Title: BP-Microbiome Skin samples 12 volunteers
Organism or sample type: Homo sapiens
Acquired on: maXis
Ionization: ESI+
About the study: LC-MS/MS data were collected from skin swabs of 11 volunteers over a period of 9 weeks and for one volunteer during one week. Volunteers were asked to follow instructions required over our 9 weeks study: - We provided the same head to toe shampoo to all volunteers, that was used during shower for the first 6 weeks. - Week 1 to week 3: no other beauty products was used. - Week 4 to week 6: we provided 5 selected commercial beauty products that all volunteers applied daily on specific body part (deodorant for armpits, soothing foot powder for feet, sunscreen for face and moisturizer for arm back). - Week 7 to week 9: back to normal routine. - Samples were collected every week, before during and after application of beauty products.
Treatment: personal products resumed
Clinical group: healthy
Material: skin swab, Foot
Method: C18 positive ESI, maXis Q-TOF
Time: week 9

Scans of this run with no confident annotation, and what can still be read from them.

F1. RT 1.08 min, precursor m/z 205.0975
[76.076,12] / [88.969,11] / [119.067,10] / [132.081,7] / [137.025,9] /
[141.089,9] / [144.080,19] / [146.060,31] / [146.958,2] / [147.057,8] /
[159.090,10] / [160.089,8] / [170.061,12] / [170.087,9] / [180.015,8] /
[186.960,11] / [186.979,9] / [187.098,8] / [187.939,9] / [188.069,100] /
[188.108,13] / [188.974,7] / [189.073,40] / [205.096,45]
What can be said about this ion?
[M+H]+ of C11H12N2O2; a weak lead is Tryptophan, NC(Cc1c[nH]c2ccccc12)C(=O)O or something close to it. Estimated probability 0.61.
Annotated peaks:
- 205.096 = precursor
- 188.069 = C11H10NO2+ (NH3 lost)
- 170.061 = C11H8NO+ (H2O + NH3 lost)
- 159.090 = C10H11N2+ (CH2O2 lost)
- 146.060 = C9H8NO+ (C2H5NO lost)
- 144.080 = C10H10N+ (CH3NO2 lost)
- 132.081 = C9H10N+ (C2H3NO2 lost)
Chance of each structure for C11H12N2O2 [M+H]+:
- Tryptophan, NC(Cc1c[nH]c2ccccc12)C(=O)O (0.41)
- 2-(1H-indol-3-ylmethylamino)acetic acid, O=C(O)CNCc1c[nH]c2ccccc12 (0.10)
- other (0.49)

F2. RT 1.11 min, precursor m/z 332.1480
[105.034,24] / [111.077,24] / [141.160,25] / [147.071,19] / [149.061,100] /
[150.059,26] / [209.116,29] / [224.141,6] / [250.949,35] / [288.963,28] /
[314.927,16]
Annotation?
Tentative composition C18H22NO5+. A better scan would help confirm this. Some main peaks are unassigned, so the spectrum may be mixed.

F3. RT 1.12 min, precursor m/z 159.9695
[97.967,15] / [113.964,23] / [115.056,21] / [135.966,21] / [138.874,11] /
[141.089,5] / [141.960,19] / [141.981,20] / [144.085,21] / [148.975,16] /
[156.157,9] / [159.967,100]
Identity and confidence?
Precursor loses H2O to 141.960, CH2O2 to 113.964.

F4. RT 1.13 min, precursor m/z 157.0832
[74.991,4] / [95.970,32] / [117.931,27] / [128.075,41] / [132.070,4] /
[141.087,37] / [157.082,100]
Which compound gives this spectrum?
Tentative composition C6H14NaO3+. Another ion of the same compound would help confirm this.

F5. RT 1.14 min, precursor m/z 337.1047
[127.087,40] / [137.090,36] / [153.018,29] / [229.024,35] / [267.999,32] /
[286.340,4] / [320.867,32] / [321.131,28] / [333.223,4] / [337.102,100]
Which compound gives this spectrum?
Tentative composition C18H18NaO5+. Another ion of the same compound would help confirm this. Some main peaks are unassigned, so the spectrum may be mixed.

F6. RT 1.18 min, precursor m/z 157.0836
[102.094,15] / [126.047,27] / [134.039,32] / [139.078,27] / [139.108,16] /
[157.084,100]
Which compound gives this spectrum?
Composition C6H14NaO3+; not identified further. Another ion of the same compound would help confirm this.

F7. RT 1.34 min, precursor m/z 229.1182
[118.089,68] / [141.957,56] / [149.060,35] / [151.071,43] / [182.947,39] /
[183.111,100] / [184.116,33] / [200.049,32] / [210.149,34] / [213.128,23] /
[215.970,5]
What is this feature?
Precursor loses CH2O2 to 183.111, C6H6 to 151.071.

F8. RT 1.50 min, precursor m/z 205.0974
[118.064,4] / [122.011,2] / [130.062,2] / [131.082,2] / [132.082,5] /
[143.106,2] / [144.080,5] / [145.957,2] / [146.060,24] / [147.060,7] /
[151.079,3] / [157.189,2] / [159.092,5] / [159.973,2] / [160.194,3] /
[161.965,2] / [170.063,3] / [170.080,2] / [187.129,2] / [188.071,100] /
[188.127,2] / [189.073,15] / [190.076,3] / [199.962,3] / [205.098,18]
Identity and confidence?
Likely Tryptophan, NC(Cc1c[nH]c2ccccc12)C(=O)O (C11H12N2O2, [M+H]+). Class: Indoles and derivatives. Estimated probability 0.82.
Annotated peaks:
- 205.098 = precursor
- 188.071 = C11H10NO2+ (NH3 lost)
- 159.092 = C10H11N2+ tryptophan immonium
- 146.060 = C9H8NO+ (C2H5NO lost)
- 144.080 = C10H10N+ (CH3NO2 lost)
- 132.082 = C9H10N+ from *Cc1c[nH]c2ccccc12
- 118.064 = C8H8N+ from *c1c[nH]c2ccccc12
Chance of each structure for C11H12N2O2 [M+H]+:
- Tryptophan, NC(Cc1c[nH]c2ccccc12)C(=O)O (0.82)
- other (0.18)

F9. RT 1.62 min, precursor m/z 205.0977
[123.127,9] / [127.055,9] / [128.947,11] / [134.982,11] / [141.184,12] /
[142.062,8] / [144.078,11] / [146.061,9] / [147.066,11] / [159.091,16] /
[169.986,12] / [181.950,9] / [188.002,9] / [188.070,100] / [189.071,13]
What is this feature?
Likely Tryptophan, NC(Cc1c[nH]c2ccccc12)C(=O)O (C11H12N2O2, [M+H]+). A better scan would help confirm this. Estimated probability 0.79.
Annotated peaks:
- 188.070 = C11H10NO2+ (NH3 lost)
- 159.091 = C10H11N2+ tryptophan immonium
- 146.061 = C9H8NO+ (C2H5NO lost)
- 127.055 = C10H7+ (CH6N2O2 lost)
Chance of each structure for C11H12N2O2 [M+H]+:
- Tryptophan, NC(Cc1c[nH]c2ccccc12)C(=O)O (0.79)
- other (0.21)

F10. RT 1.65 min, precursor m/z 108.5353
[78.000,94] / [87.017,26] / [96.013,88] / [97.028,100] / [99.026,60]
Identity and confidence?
Likely inorganic or metal-containing ion. A better scan would help confirm this. Estimated probability 0.51.

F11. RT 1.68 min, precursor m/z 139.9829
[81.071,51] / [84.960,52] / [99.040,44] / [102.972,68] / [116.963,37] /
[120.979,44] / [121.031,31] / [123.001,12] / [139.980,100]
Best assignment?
Likely inorganic or metal-containing ion. Estimated probability 0.80.

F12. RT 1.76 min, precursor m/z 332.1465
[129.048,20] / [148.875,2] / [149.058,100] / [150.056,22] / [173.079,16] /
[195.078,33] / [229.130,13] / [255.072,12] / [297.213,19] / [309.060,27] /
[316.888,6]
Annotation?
Tentative composition C18H22NO5+. A better scan would help confirm this.

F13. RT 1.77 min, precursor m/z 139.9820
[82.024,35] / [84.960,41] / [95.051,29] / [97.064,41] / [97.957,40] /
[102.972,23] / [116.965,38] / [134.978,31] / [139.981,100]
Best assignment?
Likely inorganic or metal-containing ion. A better scan would help confirm this. Estimated probability 0.75.

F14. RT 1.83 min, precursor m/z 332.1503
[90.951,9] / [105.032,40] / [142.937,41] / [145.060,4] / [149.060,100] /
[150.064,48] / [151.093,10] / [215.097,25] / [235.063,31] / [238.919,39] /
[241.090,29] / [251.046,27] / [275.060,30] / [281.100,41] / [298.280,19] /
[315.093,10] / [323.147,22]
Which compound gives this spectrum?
Composition C18H22NO5+; not identified further. A better scan would help confirm this. Some main peaks are unassigned, so the spectrum may be mixed.

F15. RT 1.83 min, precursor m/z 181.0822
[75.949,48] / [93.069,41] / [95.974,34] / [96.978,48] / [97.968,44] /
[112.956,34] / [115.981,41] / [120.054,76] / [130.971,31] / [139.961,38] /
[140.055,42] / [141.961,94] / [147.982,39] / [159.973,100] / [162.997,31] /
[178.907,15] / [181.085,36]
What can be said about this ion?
Tentative composition C8H14NaO3+. Another ion of the same compound would help confirm this. Some main peaks are unassigned, so the spectrum may be mixed.
